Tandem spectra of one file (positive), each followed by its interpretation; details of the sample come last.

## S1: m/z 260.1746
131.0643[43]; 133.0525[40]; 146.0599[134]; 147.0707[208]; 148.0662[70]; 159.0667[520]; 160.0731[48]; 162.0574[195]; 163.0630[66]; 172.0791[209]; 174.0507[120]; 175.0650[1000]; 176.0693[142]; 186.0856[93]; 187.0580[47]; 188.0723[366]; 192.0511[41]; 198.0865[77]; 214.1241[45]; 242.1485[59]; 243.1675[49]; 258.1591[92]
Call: Likely calcium adduct ion: CaC15H26N+. RT = 208 s

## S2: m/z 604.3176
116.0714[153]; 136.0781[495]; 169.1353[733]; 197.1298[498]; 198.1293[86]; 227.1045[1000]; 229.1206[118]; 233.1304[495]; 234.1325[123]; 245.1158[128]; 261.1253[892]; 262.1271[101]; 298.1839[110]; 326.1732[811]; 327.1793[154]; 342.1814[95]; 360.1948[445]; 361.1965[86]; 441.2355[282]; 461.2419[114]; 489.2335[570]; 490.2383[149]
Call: Likely CC(C)C(N)C(=O)N1CCCC1C(=O)NC(Cc1ccc(O)cc1)C(=O)N1CCCC1C(=O)NC(CCC(N)=O)C(=O)O or a close isomer (C29H42N6O8, [M+H]+). Class: Polypeptides. What was isolated is the M+1 isotope of that ion. RT = 137 s

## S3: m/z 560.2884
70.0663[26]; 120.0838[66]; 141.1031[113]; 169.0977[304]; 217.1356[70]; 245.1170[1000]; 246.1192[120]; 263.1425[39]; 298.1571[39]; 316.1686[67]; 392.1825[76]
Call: Ion formula probably C24H42N5O10+. A better scan would help confirm this. RT = 141 s.
Chance of each structure for C24H41N5O10 [M+H]+: CCC(C)C(NC(=O)C(CCC(=O)O)NC(=O)C(N)C(C)O)C(=O)N1CCCC1C(=O)NC(C(=O)O)C(C)O (in silico), p=8%; CC(C)CC(NC(=O)C(CCC(=O)O)NC(=O)C(N)C(C)O)C(=O)N1CCCC1C(=O)NC(C(=O)O)C(C)O (in silico), p=5%; none of these, p=87%
Fragment ions: 141.1031 C7H13N2O+; 169.0977 C8H13N2O2+; 217.1356 C13H17N2O+; 245.1170 C15H17O3+; 316.1686 C10H26N3O8+

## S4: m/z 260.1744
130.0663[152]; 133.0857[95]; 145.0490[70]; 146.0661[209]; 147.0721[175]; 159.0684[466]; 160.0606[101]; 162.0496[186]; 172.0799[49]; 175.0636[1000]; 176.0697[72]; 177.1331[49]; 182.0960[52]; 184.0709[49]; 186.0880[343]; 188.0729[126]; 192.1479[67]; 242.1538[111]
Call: Likely calcium adduct ion: CaC15H26N+. RT = 187 s

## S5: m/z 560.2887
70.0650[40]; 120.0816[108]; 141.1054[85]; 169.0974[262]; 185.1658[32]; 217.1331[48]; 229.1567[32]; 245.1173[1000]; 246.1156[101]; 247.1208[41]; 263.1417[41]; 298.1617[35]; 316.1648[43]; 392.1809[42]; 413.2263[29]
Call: Likely formula C24H41N5O10 ([M+H]+, ion C24H42N5O10+). A better scan would help confirm this. RT = 143 s.
Chance of each structure for C24H41N5O10 [M+H]+: CCC(C)C(NC(=O)C(CCC(=O)O)NC(=O)C(N)C(C)O)C(=O)N1CCCC1C(=O)NC(C(=O)O)C(C)O (in silico), p=9%; CC(C)CC(NC(=O)C(CCC(=O)O)NC(=O)C(N)C(C)O)C(=O)N1CCCC1C(=O)NC(C(=O)O)C(C)O (in silico), p=5%; none of these, p=86%
Fragment ions: 120.0816 C8H10N+; 169.0974 C8H13N2O2+; 217.1331 C13H17N2O+; 245.1173 C15H17O3+; 316.1648 C12H22N5O5+; 392.1809 C14H26N5O8+

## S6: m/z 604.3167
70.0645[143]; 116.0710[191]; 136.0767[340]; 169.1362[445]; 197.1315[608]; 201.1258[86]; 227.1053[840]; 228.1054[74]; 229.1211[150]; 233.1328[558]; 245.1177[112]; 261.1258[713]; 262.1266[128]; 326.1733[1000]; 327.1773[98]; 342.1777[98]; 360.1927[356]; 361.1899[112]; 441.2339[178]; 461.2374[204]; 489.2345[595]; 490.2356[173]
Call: Tentatively CC(C)C(N)C(=O)N1CCCC1C(=O)NC(Cc1ccc(O)cc1)C(=O)N1CCCC1C(=O)NC(CCC(N)=O)C(=O)O or a related isomer (C29H42N6O8, [M+H]+). What was isolated is the M+1 isotope of that ion. RT = 136 s

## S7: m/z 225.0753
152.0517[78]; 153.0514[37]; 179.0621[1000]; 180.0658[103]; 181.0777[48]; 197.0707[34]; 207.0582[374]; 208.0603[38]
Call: Ion formula probably C12H9N4O+. RT = 181 s

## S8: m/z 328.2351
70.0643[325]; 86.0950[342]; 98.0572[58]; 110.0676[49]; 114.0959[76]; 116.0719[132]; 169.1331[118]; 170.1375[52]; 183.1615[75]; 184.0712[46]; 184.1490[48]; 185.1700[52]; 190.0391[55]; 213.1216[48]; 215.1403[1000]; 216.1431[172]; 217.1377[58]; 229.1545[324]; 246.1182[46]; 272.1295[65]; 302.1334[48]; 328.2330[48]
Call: Ion formula probably C14H34NO7+. The call may need more than this one scan. Much of the strong signal is not assigned to this ion. RT = 133 s

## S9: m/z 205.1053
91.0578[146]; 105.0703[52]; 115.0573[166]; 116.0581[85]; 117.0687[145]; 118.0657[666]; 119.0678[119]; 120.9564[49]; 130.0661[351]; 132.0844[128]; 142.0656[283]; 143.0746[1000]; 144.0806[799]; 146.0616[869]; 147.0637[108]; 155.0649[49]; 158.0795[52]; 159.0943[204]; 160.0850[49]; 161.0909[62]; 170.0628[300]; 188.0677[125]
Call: Likely calcium adduct ion: CaC6H19N3O2+. RT = 100 s

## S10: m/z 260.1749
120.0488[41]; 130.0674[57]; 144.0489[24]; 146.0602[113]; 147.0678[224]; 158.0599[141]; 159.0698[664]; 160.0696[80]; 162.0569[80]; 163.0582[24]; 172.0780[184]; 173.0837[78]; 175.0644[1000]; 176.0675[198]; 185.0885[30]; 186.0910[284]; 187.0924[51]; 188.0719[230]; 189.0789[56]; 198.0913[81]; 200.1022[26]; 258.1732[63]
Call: Likely calcium adduct ion: CaC15H26N+. RT = 227 s

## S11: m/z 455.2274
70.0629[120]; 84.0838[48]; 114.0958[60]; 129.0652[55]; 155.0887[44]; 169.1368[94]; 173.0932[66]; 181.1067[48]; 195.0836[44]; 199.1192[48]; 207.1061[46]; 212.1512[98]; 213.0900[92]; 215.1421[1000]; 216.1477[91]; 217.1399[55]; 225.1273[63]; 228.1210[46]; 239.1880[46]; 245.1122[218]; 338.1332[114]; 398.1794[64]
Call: Ion formula probably C21H36NaO9+. The call may need more than this one scan. RT = 125 s.
Fragment ions: 173.0932 C10H14NaO+; 181.1067 C7H17O5+; 245.1122 C13H18NaO3+

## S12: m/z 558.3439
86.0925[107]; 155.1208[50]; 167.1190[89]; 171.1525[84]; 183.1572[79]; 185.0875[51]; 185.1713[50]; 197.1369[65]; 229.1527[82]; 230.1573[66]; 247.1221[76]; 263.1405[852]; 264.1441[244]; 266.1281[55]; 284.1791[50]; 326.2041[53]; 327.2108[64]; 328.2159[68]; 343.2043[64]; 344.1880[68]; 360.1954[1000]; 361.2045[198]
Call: Ion formula probably C28H44N7O5+. This ion alone may not settle the call. RT = 159 s.
Fragment ions: 167.1190 C9H15N2O+; 229.1527 C11H21N2O3+; 247.1221 C17H15N2+; 266.1281 C16H16N3O+; 328.2159 C18H26N5O+; 344.1880 C20H26NO4+

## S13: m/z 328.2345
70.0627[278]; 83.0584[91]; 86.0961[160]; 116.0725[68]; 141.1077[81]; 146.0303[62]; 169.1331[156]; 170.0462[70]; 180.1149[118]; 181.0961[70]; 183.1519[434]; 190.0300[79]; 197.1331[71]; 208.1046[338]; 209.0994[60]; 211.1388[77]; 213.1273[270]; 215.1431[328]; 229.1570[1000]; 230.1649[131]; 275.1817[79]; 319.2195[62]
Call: Ion formula probably C14H34NO7+. The call may need more than this one scan. Much of the strong signal is not assigned to this ion. RT = 129 s

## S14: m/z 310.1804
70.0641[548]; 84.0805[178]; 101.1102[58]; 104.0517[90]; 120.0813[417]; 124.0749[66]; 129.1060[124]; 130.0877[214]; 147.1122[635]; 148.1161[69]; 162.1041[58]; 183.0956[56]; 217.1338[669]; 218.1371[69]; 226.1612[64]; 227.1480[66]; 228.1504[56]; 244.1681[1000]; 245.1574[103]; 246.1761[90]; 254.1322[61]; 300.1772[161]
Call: Ion formula probably C15H24N3O4+. The call may need more than this one scan. RT = 141 s.
Chance of each structure for C15H23N3O4 [M+H]+: Pro-Pro-Pro, O=C(O)C1CCCN1C(=O)C1CCCN1C(=O)C1CCCN1, p=35%; none of these, p=65%
Fragment ions: 70.0641 C4H8N+; 84.0805 C5H10N+; 120.0813 C8H10N+; 124.0749 C7H10NO+; 130.0877 C6H12NO2+; 147.1122 C6H15N2O2+; 217.1338 C13H17N2O+ (loss of C2H7NO3); 228.1504 C14H18N3+ (loss of CH6O4); 244.1681 C11H22N3O3+ (loss of C4H2O)

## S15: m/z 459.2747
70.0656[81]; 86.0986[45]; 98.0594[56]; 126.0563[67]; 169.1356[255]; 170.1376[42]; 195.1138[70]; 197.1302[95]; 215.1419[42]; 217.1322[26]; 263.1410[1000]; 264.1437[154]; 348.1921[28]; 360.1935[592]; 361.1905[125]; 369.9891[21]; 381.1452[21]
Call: Ion formula probably C27H39O6+. The call may need more than this one scan. Much of the strong signal is not assigned to this ion. RT = 154 s

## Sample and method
Sample origin: Pseudomonas aeruginosa
MS platform: microTOF LC
Preparation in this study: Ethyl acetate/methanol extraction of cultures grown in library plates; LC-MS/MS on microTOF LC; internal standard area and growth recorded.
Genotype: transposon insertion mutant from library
Strain: PA14
Extract: ethyl acetate/methanol
Data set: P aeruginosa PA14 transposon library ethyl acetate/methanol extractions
Tags: proteomics
